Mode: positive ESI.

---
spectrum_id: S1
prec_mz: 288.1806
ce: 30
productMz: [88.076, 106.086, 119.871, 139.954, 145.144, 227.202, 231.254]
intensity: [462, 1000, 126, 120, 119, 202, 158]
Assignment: The ion is C14H26NO5+. A better scan would help confirm this. (p = 0.96) The spectrum may be mixed. Eluted at 15.4 min.
Assigned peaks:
  88.076: C4H10NO+
  106.086: C4H12NO2+

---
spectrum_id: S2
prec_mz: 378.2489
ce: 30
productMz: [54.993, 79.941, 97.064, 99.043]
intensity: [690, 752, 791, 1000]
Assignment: The ion is C18H36NO7+. A better scan would help confirm this. (p = 0.93) The spectrum may be mixed. Eluted at 15.4 min.
Assigned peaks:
  97.064: C6H9O+
  99.043: C5H7O2+

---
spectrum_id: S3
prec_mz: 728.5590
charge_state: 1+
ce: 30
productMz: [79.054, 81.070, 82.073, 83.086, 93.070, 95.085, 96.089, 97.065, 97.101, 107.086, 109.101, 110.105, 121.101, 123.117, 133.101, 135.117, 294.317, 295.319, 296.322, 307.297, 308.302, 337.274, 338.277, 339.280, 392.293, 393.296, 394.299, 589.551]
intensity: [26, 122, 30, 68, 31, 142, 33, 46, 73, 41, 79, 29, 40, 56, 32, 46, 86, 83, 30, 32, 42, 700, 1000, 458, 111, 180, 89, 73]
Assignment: The ion is C41H79NO7P+. (p = 0.99). Eluted at 15.5 min.
Assigned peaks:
  81.070: C6H9+
  83.086: C6H11+
  95.085: C7H11+
  97.065: C6H9O+
  97.101: C7H13+
  107.086: C8H11+
  109.101: C8H13+
  123.117: C9H15+
  135.117: C10H15+
  337.274: C21H37O3+
  392.293: C27H38NO+

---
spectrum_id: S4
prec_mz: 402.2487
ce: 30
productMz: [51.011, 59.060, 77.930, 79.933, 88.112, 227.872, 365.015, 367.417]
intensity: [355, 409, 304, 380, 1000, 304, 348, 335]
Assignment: Best ion formula, uncertain: C20H36NO7+. A better scan would help confirm this. Much of the strong signal is not assigned to this ion. The spectrum may be mixed. Eluted at 15.5 min.

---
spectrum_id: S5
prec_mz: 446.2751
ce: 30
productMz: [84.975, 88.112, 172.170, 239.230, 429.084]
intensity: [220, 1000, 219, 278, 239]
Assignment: Best ion formula, uncertain: C22H40NO8+. A better scan would help confirm this. (p = 0.73) The spectrum may be mixed. Eluted at 15.5 min.
Assigned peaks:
  88.112: C5H14N+
  172.170: C10H22NO+

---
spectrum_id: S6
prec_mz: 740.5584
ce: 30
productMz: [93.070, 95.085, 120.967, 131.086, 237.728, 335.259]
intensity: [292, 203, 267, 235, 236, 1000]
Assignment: Best ion formula, uncertain: C42H79NO7P+. (p = 0.69). Eluted at 15.5 min.
Assigned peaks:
  93.070: C7H9+
  95.085: C7H11+
  131.086: C10H11+

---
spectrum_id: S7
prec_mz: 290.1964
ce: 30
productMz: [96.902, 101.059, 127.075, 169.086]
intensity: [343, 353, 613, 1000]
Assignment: Best ion formula, uncertain: C14H28NO5+. A better scan would help confirm this. The spectrum may be mixed. Eluted at 15.5 min.

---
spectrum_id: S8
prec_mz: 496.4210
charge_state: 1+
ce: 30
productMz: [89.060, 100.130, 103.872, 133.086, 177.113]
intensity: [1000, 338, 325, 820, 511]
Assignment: Ion C26H58NO7+, likely [M+NH4]+ of C26H54O7; structure open. A better scan would help confirm this. (p = 0.85). Eluted at 15.5 min.
Possible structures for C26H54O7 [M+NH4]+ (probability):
  3,6,9,12,15,18-Hexaoxadotriacontan-1-ol, CCCCCCCCCCCCCCOCCOCCOCCOCCOCCOCCO (0.28)
  CCCCCCCCCCCCC(C)OCCOCCOCCOCCOCCOCCO (in silico) (0.05)
  not listed (0.67)

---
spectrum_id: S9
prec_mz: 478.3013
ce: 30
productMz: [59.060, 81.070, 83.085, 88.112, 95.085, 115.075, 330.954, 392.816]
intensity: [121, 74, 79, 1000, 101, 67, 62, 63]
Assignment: Small ions: 115.075 C6H11O2+, 95.085 C7H11+, 88.112 C5H14N+, 83.085 C6H11+, 81.070 C6H9+, 59.060 C2H7N2+. No formula scored well. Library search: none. The spectrum may be mixed. Eluted at 15.5 min.

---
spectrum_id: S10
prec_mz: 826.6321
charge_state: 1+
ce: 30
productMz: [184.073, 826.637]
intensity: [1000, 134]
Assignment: Best ion formula, uncertain: C45H90NNaO8P+. This ion alone may not settle the call. (p = 0.77). Eluted at 15.5 min.

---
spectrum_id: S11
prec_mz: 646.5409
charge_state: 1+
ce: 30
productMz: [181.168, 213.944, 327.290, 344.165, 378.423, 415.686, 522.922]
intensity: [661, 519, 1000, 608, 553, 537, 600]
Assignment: Best ion formula, uncertain: C40H72NO5+. A better scan would help confirm this. Much of the strong signal is not assigned to this ion. Eluted at 15.5 min.

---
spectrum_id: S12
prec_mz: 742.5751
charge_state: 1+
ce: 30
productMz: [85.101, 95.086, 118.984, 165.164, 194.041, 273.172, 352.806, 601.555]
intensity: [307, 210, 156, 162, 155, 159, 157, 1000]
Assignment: Tentatively the lipid PE 37:1 (C42H82NO8P, [M+H-H2O]+). (p = 0.55). Eluted at 15.5 min.
Assigned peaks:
  85.101: C6H13+
  95.086: C7H11+
  165.164: C12H21+
  273.172: C17H23NO2+•
  601.555: C40H73O3+

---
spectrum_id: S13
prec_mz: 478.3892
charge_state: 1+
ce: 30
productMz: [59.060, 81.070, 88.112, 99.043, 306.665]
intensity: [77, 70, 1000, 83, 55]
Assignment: Best ion formula, uncertain: C29H52NO4+. (p = 0.76). Eluted at 15.5 min.
Assigned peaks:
  81.070: C6H9+
  88.112: C5H14N+
  99.043: C5H7O2+

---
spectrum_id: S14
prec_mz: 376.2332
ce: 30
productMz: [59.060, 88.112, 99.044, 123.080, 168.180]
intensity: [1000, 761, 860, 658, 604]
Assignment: Best ion formula, uncertain: C18H34NO7+. A better scan would help confirm this. (p = 0.85). Eluted at 15.5 min.
Assigned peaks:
  88.112: C5H14N+
  99.044: C5H7O2+
  123.080: C8H11O+

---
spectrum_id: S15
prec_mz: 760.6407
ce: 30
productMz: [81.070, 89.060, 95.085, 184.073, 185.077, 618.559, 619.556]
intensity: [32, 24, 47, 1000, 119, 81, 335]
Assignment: Lipid SM 38:1;O2 (C43H87N2O6P, [M+H]+); chains and positions are not fixed. The selected precursor is its M+1 isotope peak. (p = 0.93) The spectrum may be mixed. Eluted at 15.5 min.

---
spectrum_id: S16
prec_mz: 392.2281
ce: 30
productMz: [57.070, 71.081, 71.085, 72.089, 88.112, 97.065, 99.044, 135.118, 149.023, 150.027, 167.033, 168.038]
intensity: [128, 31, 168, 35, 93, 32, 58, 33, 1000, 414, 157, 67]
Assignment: Best ion formula, uncertain: C18H34NO8+. The call may need more than this one scan. (p = 0.73) The spectrum may be mixed. Eluted at 15.5 min.
Assigned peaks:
  57.070: C4H9+
  71.085: C5H11+
  99.044: C5H7O2+
  149.023: C8H5O3+
  167.033: C8H7O4+

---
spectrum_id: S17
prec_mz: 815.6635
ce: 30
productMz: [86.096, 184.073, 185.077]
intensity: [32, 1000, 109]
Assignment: Tentatively the lipid PC O-38:3 (C46H88NO7P, [M+NH4]+). (p = 0.57) The spectrum may be mixed. Eluted at 15.5 min.
Assigned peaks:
  184.073: C5H15NO4P+

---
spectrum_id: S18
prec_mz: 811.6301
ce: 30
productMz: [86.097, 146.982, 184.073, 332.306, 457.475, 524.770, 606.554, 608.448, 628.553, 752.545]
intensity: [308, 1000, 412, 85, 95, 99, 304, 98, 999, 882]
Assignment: Likely the lipid SM 39:1;O3 (C44H89N2O7P, [M+Na]+). (p = 0.78) The spectrum may be mixed. Eluted at 15.5 min.
Assigned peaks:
  86.097: C5H12N+
  146.982: C2H5NaO4P+

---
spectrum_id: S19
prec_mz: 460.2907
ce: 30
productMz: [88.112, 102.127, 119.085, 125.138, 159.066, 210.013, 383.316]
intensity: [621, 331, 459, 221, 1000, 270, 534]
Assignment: Small ions: 119.085 C9H11+, 102.127 C6H16N+, 88.112 C5H14N+. No formula scored well. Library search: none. The spectrum may be mixed. Eluted at 15.5 min.

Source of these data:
Organism: Caenorhabditis elegans
Acquired on: Thermo Orbitrap ID-X Tribrid
Study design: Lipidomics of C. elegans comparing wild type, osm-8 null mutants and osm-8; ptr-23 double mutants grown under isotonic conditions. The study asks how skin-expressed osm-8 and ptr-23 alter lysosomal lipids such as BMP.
Material: whole worms (day 1 adults)
Genotype: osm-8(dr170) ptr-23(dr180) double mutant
Medium: NGM plates with OP50, 51 mM NaCl
Time: day 1 adult
Method: positive mode lipidomics, C18
Dataset: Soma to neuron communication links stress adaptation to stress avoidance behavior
